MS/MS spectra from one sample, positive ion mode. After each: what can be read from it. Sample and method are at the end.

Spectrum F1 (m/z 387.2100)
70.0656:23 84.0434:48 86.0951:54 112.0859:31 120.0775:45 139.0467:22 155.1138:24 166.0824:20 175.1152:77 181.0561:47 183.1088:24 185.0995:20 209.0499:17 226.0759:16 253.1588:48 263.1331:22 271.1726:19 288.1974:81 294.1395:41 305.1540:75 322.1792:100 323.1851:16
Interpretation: Low-mass fragments fit 86.0951 C5H12N+, 70.0656 C4H8N+. Retention 4.4 min.

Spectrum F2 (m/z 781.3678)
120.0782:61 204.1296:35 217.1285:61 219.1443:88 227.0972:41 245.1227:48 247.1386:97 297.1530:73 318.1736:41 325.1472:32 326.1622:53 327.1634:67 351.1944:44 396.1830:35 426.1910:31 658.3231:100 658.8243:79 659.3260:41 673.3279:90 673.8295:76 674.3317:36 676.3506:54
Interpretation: No annotation. Retention 4.4 min.

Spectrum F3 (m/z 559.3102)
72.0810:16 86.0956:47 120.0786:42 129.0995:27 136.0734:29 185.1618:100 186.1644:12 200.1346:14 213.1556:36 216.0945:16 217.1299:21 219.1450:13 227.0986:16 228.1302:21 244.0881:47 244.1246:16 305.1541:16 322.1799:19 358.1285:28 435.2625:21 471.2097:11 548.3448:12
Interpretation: Low-mass fragments fit 86.0956 C5H12N+, 72.0810 C4H10N+. Retention 4.3 min.

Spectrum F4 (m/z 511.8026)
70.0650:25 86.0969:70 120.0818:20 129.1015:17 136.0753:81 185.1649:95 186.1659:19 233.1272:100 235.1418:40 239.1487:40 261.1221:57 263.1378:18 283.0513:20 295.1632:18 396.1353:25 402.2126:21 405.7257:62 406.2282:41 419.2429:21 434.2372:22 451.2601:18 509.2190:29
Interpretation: Low-mass fragments fit 120.0818 C8H10N+, 86.0969 C5H12N+, 70.0650 C4H8N+. Retention 4.3 min.

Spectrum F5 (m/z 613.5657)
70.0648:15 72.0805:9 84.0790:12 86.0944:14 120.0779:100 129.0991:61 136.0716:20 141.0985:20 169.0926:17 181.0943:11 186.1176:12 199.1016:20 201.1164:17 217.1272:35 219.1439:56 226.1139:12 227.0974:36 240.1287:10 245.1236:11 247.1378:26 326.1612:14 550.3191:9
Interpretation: Low-mass fragments fit 72.0805 C4H10N+, 70.0648 C4H8N+. Retention 4.4 min.

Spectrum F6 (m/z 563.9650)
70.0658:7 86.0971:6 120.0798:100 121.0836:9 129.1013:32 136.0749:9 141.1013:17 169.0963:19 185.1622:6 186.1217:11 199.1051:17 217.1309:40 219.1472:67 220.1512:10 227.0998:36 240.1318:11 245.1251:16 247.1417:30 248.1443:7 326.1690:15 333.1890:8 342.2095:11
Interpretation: Low-mass fragments fit 86.0971 C5H12N+, 70.0658 C4H8N+. Retention 4.3 min.

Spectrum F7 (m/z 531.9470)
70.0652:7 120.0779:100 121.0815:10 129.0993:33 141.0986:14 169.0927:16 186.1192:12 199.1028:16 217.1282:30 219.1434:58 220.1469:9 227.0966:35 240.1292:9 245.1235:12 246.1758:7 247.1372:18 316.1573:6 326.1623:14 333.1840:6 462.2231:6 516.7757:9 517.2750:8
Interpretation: Low-mass fragments fit 70.0652 C4H8N+. Retention 4.3 min.

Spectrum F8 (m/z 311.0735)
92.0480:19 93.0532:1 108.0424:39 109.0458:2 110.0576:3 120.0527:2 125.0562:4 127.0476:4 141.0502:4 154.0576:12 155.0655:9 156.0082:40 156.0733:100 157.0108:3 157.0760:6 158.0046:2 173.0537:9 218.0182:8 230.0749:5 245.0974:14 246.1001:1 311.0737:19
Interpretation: Unassigned. Retention 4.4 min.

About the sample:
Source given for the study: food metagenome
Mass spectrometer: maXis
Preparation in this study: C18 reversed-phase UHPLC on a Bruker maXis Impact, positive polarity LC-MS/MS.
Run details: method: maXis Impact C18 RP-UHPLC positive mode; material: home made stuffed peppers (cumin, salt, pepper, creamcheese, chedar cheese, mozerella cheese, bacon, jalipino peppers); setting: food
Study: GFOP CMI workshop test data
Tags: CMI workshop
